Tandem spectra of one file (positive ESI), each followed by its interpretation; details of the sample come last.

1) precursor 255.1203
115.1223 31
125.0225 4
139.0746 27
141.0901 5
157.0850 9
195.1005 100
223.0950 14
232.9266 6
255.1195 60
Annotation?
Losses from the precursor: CH4O to 223.0950, C2H4O2 to 195.1005. Fragments with one fitting formula: 157.0850 C8H13O3+, 139.0746 C8H11O2+, 115.1223 C6H15N2+. Elutes at 326 s.

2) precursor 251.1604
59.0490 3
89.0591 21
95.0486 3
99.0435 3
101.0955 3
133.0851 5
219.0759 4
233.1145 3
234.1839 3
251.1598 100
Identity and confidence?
Fragments with one fitting formula: 133.0851 C6H13O3+, 101.0955 C6H13O+, 99.0435 C5H7O2+, 89.0591 C4H9O2+, 59.0490 C3H7O+. Often a marker: 133.0851 (polyethylene glycol unit), 89.0591 (polyethylene glycol unit); isomers are possible. Elutes at 326 s.

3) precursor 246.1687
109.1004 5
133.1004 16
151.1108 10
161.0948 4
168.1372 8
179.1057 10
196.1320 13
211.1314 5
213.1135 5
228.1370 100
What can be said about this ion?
Tentative composition C12H24NO4+. Elutes at 327 s.

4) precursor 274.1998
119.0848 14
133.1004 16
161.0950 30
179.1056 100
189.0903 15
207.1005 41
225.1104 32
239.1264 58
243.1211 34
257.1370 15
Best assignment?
C14H28NO4+; most likely C14H24O4 as [M+NH4]+. No structure assigned. Elutes at 327 s.

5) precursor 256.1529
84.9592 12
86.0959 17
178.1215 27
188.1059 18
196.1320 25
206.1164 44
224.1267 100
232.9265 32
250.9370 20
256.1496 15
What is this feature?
Losses from the precursor: CH4O to 224.1267, C2H4O2 to 196.1320. C13H22NO4+; most likely C13H21NO4 as [M+H]+. No structure assigned. Estimated probability 0.85. Elutes at 328 s.

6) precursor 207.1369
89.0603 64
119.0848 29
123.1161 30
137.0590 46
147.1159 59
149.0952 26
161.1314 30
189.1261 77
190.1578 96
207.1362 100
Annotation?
Losses from the precursor: H2O to 189.1261, CH2O2 to 161.1314, C2H4O2 to 147.1159. Fragments: 189.1261 C13H17O+, 147.1159 C11H15+, 137.0590 C8H9O2+, 123.1161 C9H15+. C13H19O2+; most likely C13H18O2 as [M+H]+. No structure assigned. Estimated probability 0.82. Elutes at 328 s.

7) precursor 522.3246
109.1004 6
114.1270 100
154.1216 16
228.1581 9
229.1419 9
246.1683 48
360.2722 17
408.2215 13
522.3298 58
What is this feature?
Losses from the precursor: C6H10O5 to 360.2722. Tentative formulas, best first: C25H48NO10+, score 0.82. Assuming C25H48NO10+: peaks explained: 360.2722 C19H38NO5+, 246.1683 C12H24NO4+, 154.1216 C9H16NO+. Elutes at 330 s.

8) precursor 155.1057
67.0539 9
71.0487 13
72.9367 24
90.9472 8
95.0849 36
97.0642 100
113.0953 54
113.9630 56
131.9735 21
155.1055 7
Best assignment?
Losses from the precursor: C2H2O to 113.0953, C2H4O2 to 95.0849. Peaks explained: 113.0953 C7H13O+, 97.0642 C6H9O+, 95.0849 C7H11+, 71.0487 C4H7O+. C9H15O2+; most likely C9H14O2 as [M+H]+. No structure assigned. Estimated probability 0.83. Elutes at 330 s.
Ranked candidates for C9H14O2 [M+H]+: non-7-ene-2,4-dione, CC=CCCC(=O)CC(C)=O, p=19% | 4-methyloct-3-ene-2,7-dione, CC(=O)C=C(C)CCC(C)=O, p=11% | 3-ethylideneheptane-2,6-dione, CC=C(CCC(C)=O)C(C)=O, p=8% | other, p=62%

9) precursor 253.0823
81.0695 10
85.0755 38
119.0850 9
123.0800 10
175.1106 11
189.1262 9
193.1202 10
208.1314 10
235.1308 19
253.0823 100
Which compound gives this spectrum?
Tentative composition C11H18KO4+. This ion alone may not settle the call. Estimated probability 0.59. Elutes at 332 s.

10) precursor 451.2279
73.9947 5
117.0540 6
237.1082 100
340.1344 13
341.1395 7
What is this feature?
Main product ions: 237.1082 C11H18NaO4+, 117.0540 C5H9O3+. Tentative composition C22H36NaO8+. Estimated probability 0.64. Elutes at 332 s.

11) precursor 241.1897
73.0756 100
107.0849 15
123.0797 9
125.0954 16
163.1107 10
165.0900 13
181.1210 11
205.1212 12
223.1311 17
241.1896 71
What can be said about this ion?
Fragment formulas: 181.1210 C11H17O2+, 125.0954 C8H13O+, 107.0849 C8H11+, 73.0756 C3H9N2+. Tentative composition C13H25N2O2+. Estimated probability 0.55. Elutes at 334 s.

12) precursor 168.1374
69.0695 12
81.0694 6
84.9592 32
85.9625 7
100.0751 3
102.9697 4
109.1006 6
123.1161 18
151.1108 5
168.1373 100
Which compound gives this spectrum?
Losses from the precursor: NH3 to 151.1108, CH3NO to 123.1161, C5H8 to 100.0751. C10H18NO+; most likely C10H17NO as [M+H]+. No structure assigned. Estimated probability 0.82. Elutes at 335 s.

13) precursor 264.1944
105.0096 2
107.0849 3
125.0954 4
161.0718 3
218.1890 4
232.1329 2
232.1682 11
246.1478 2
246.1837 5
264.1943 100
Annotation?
Losses from the precursor: H2O to 246.1837, CH4O to 232.1682, CH2O2 to 218.1890. C16H26NO2+; most likely C16H25NO2 as [M+H]+. No structure assigned. Estimated probability 0.82. Elutes at 336 s.

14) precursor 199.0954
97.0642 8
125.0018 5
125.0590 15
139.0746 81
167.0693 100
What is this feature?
Losses from the precursor: CH4O to 167.0693, C2H4O2 to 139.0746. C10H15O4+; most likely C10H14O4 as [M+H]+. No structure assigned. Estimated probability 0.88. Elutes at 338 s.

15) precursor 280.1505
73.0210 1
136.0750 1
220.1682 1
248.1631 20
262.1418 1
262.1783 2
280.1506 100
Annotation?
Composition C13H23NNaO4+; not identified further. This ion alone may not settle the call. Elutes at 339 s.

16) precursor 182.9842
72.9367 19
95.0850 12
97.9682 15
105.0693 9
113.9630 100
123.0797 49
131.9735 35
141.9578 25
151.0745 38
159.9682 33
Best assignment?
Likely inorganic or metal-containing ion. This scan alone may not settle the call. Estimated probability 0.78. Elutes at 340 s.

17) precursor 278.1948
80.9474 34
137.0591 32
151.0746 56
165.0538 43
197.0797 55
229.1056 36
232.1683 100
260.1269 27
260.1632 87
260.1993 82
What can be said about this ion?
Tentative composition C13H28NO5+. This ion alone may not settle the call. Elutes at 341 s.

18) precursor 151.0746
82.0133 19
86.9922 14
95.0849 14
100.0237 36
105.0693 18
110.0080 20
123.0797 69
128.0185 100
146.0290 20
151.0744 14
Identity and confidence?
Losses from the precursor: CO to 123.0797, CH2O2 to 105.0693. Fragment formulas: 123.0797 C8H11O+, 105.0693 C8H9+. Composition C9H11O2+; not identified further. Possibly formed in the source. Much of the strong signal is not assigned to this ion. Elutes at 341 s.

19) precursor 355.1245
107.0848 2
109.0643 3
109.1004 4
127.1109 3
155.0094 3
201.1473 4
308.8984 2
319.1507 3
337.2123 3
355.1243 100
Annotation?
C17H20N2NaO5+; most likely C17H20N2O5 as [M+Na]+. No structure assigned. This ion alone may not settle the call. Estimated probability 0.81. Elutes at 343 s.

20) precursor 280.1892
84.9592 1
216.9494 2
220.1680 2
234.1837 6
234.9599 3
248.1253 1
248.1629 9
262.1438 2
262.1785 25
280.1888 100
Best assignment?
Losses from the precursor: H2O to 262.1785, CH4O to 248.1629, CH2O2 to 234.1837. C16H26NO3+; most likely C16H25NO3 as [M+H]+. No structure assigned. Estimated probability 0.86. Elutes at 343 s.

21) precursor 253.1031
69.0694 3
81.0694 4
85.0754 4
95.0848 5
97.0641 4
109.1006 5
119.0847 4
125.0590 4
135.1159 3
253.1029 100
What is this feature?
C11H18NaO5+; most likely C11H18O5 as [M+Na]+. No structure assigned. This scan alone may not settle the call. Estimated probability 0.80. Elutes at 345 s.

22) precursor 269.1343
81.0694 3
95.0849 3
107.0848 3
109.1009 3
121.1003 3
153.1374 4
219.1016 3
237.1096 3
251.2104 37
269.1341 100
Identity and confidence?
Tentative composition C12H22NaO5+. This ion alone may not settle the call. Elutes at 346 s.

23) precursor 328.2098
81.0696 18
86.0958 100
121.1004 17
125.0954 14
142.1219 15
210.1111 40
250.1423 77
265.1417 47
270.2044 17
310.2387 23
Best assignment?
Tentative composition C17H30NO5+. Estimated probability 0.86. Elutes at 347 s.

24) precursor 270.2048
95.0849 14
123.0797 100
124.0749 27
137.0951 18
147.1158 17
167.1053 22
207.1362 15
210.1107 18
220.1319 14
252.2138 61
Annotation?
Tentative composition C15H28NO3+. Estimated probability 0.79. Elutes at 348 s.

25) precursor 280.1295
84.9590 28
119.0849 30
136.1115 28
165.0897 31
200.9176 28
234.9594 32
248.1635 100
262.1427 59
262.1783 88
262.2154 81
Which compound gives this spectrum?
Composition C13H23KNO3+; not identified further. This ion alone may not settle the call. Elutes at 348 s.

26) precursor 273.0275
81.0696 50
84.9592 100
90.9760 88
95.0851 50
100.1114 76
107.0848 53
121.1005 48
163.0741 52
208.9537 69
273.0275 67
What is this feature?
Tentative composition C10H15ClKO4+. This ion alone may not settle the call. Elutes at 350 s.

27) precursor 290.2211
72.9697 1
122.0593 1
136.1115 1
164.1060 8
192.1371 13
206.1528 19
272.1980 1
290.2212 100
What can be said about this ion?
Fragments with one fitting formula: 164.1060 C10H14NO+, 122.0593 C7H8NO+. Tentative formulas, best first: C17H28N3O+, score 0.87. Top candidate: [M+H]+ of C17H27N3O. Elutes at 351 s.

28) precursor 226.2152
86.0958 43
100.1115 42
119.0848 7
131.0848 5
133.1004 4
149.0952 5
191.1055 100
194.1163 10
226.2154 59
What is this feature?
Fragments with one fitting formula: 100.1115 C6H14N+, 86.0958 C5H12N+. Often a marker: 86.0958 (leucine or isoleucine immonium); isomers are possible. Elutes at 352 s.

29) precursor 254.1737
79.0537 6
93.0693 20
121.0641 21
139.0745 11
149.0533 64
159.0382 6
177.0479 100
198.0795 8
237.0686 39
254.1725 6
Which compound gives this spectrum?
Fragments with one fitting formula: 139.0745 C8H11O2+, 121.0641 C8H9O+, 93.0693 C7H9+, 79.0537 C6H7+. Elutes at 352 s.

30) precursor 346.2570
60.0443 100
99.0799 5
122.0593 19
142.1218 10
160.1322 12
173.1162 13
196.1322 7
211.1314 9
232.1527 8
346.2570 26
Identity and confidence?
Fragments with one fitting formula: 173.1162 C9H17O3+, 160.1322 C8H18NO2+, 142.1218 C8H16NO+, 122.0593 C7H8NO+, 99.0799 C6H11O+, 60.0443 C2H6NO+. Tentative formulas, best first: C18H36NO5+, score 0.71. Elutes at 353 s.

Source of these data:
Listed for the study as a whole: environmental samples, Synechococcus
Mass spectrometer: Q Exactive Plus
Preparation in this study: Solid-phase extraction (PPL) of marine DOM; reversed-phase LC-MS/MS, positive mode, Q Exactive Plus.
Method: positive mode MS2, Q Exactive Plus
Material: algal extract
Dataset: DOM Inter-Laboratory-LCMS-2021-Lab030
Keywords: DOM, Interlab study
